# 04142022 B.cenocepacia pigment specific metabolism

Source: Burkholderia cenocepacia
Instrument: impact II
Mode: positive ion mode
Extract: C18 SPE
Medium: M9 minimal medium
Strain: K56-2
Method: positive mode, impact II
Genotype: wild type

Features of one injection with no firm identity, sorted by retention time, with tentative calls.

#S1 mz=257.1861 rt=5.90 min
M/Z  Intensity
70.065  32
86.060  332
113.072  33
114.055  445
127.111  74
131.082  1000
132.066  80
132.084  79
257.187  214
C13H25N2O3+; most likely C13H24N2O3 as [M+H]+. No structure assigned.
Peak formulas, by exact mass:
- 86.060 C4H8NO+
- 114.055 C5H8NO2+
- 127.111 C8H15O+
- 132.066 C5H10NO3+
- 257.187 C13H25N2O3+ precursor

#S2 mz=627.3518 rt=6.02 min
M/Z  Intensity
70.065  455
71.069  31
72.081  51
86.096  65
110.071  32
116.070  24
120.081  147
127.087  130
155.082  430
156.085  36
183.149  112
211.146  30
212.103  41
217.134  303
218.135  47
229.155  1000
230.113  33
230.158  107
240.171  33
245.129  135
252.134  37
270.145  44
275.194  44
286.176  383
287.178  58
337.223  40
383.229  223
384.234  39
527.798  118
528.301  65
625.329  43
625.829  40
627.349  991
[M+H]+ of C32H46N6O7; probably Isoleucine, L-prolyl-phenylalanyl-prolylglycyl-prolyl-, CCC(C)C(NC(=O)C1CCCN1C(=O)CNC(=O)C1CCCN1C(=O)C(Cc1ccccc1)NC(=O)C1CCCN1)C(=O)O or a near isomer. Class: Polypeptides.
Ranked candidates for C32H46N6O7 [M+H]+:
- Isoleucine, L-prolyl-phenylalanyl-prolylglycyl-prolyl-, CCC(C)C(NC(=O)C1CCCN1C(=O)CNC(=O)C1CCCN1C(=O)C(Cc1ccccc1)NC(=O)C1CCCN1)C(=O)O: 73%
- not listed: 27%
Peak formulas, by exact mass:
- 70.065 C4H8N+
- 72.081 C4H10N+
- 86.096 C5H12N+
- 120.081 C8H10N+
- 127.087 C6H11N2O+
- 155.082 C7H11N2O2+
- 183.149 C10H19N2O+
- 212.103 C9H14N3O3+
- 217.134 C13H17N2O+
- 229.155 C11H21N2O3+
- 245.129 C14H17N2O2+
- 270.145 C12H20N3O4+
- 286.176 C13H24N3O4+
- 383.229 C18H31N4O5+
- 627.349 C32H47N6O7+ precursor

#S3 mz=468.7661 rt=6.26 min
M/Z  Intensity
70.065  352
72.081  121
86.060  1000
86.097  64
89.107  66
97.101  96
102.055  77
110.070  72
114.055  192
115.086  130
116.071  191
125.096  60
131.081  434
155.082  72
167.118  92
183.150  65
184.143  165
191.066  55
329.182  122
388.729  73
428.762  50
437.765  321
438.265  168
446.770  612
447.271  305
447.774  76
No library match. Formula: undetermined. Fragments with one fitting formula: 116.071 C5H10NO2+, 115.086 C5H11N2O+, 114.055 C5H8NO2+, 102.055 C4H8NO2+, 97.101 C7H13+, 89.107 C4H13N2+, 86.097 C5H12N+, 86.060 C4H8NO+, 72.081 C4H10N+, 70.065 C4H8N+. Commonly read as 70.065 (proline immonium), though other structures fit.

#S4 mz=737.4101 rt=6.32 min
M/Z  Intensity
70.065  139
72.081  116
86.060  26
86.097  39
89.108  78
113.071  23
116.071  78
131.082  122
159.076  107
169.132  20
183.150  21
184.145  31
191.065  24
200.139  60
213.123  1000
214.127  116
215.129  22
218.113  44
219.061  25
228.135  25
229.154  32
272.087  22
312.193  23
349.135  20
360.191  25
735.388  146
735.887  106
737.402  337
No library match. Formula: undetermined. Fragments with one fitting formula: 159.076 C6H11N2O3+, 116.071 C5H10NO2+, 89.108 C4H13N2+, 72.081 C4H10N+, 70.065 C4H8N+.

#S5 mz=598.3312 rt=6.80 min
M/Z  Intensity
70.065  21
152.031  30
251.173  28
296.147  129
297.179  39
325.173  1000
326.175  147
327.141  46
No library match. Ranked ion formulas (unconfirmed): C32H49NNaO8+ 0.10.

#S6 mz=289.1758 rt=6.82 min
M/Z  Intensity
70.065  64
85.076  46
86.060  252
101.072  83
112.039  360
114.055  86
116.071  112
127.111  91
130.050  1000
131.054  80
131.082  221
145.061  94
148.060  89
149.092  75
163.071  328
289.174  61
C13H25N2O5+; most likely C13H24N2O5 as [M+H]+. No structure assigned.
Peak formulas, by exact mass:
- 70.065 C4H8N+
- 85.076 C4H9N2+
- 86.060 C4H8NO+
- 101.072 C4H9N2O+
- 112.039 C5H6NO2+
- 114.055 C5H8NO2+
- 116.071 C5H10NO2+
- 127.111 C8H15O+
- 130.050 C5H8NO3+
- 145.061 C5H9N2O3+
- 148.060 C5H10NO4+
- 149.092 C5H13N2O3+
- 163.071 C5H11N2O4+
- 289.174 C13H25N2O5+ precursor

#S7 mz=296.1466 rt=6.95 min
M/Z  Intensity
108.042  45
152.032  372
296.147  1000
Ion formula C13H23NNaO5+; adduct and structure open.
Peak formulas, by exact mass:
- 108.042 C4H7NNaO+
- 152.032 C5H7NNaO3+
- 296.147 C13H23NNaO5+ precursor

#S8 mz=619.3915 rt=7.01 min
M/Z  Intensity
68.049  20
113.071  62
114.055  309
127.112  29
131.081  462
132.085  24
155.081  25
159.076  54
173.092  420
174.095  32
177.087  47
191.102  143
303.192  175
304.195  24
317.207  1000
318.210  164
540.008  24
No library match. Formula: undetermined. Fragments with one fitting formula: 173.092 C7H13N2O3+, 159.076 C6H11N2O3+, 114.055 C5H8NO2+, 113.071 C5H9N2O+.

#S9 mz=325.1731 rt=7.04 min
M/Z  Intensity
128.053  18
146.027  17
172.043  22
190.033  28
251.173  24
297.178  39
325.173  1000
Best ion formula, uncertain: C14H26N2NaO5+. A better scan would help confirm this.

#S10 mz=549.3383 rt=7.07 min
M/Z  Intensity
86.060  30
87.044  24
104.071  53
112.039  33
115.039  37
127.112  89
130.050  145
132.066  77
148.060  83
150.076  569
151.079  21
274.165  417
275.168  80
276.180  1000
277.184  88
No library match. Ranked ion formulas (unconfirmed): C26H49N2O10+ 0.10. Fragments with one fitting formula: 132.066 C5H10NO3+, 130.050 C5H8NO3+, 104.071 C4H10NO2+.

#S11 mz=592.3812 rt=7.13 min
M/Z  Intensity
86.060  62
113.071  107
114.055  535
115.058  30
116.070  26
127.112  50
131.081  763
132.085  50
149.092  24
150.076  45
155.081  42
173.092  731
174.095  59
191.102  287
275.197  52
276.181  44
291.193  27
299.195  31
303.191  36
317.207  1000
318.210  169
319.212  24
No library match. Formula: undetermined. Fragments with one fitting formula: 173.092 C7H13N2O3+, 114.055 C5H8NO2+, 113.071 C5H9N2O+, 86.060 C4H8NO+.

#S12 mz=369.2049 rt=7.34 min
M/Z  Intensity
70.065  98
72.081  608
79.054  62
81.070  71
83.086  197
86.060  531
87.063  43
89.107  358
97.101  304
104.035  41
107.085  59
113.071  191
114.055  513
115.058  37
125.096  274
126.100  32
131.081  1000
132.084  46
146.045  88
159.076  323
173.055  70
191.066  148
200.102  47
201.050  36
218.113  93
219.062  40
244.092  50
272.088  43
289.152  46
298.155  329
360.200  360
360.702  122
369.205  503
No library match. Formula: undetermined. Fragments with one fitting formula: 159.076 C6H11N2O3+, 114.055 C5H8NO2+, 113.071 C5H9N2O+, 107.085 C8H11+, 97.101 C7H13+, 89.107 C4H13N2+, 86.060 C4H8NO+, 83.086 C6H11+, 81.070 C6H9+, 79.054 C6H7+, 72.081 C4H10N+, 70.065 C4H8N+.

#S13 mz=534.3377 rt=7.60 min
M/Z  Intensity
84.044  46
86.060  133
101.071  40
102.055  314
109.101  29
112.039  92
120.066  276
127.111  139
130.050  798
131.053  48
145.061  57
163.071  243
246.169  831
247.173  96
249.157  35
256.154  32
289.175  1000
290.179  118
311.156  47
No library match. Formula: undetermined. Fragments with one fitting formula: 130.050 C5H8NO3+, 120.066 C4H10NO3+, 112.039 C5H6NO2+, 102.055 C4H8NO2+, 86.060 C4H8NO+.

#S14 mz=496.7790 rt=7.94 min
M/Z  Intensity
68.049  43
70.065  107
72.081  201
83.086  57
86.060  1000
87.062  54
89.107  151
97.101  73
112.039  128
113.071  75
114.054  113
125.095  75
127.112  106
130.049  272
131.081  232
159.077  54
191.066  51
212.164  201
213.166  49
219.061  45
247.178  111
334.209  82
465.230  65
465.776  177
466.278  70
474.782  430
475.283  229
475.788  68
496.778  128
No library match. Formula: undetermined. Fragments with one fitting formula: 130.049 C5H8NO3+, 114.054 C5H8NO2+, 113.071 C5H9N2O+, 112.039 C5H6NO2+, 97.101 C7H13+, 89.107 C4H13N2+, 86.060 C4H8NO+, 83.086 C6H11+, 72.081 C4H10N+, 70.065 C4H8N+.

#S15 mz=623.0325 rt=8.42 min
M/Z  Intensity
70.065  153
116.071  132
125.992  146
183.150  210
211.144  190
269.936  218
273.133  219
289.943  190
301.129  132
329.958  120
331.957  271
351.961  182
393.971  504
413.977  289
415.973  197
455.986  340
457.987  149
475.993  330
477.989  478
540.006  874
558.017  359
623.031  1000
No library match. Formula: undetermined. Fragments with one fitting formula: 116.071 C5H10NO2+, 70.065 C4H8N+. Commonly read as 70.065 (proline immonium), though other structures fit.

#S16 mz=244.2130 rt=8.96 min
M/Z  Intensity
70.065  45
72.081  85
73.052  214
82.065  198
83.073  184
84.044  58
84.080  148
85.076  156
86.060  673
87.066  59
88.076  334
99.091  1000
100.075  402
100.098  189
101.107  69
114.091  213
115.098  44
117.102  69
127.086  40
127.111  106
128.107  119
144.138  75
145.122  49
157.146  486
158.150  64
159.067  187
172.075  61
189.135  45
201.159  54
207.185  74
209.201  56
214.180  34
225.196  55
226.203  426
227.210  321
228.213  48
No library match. Ranked ion formulas (unconfirmed): C11H26N5O+ 0.70. If right, neutral C11H25N5O, [M+H]+. Under C11H26N5O+: assigned ions: 226.203 C11H24N5+, 157.146 C7H17N4+, 144.138 C8H18NO+, 128.107 C7H14NO+, 127.111 C8H15O+, 117.102 C5H13N2O+, 115.098 C4H11N4+, 114.091 C6H12NO+, 101.107 C5H13N2+, 100.075 C5H10NO+, 99.091 C5H11N2+, 88.076 C4H10NO+, 86.060 C4H8NO+, 85.076 C4H9N2+, 84.080 C5H10N+, 84.044 C4H6NO+, 82.065 C5H8N+, 72.081 C4H10N+, 70.065 C4H8N+. Mass differences fit H2O to 226.203.
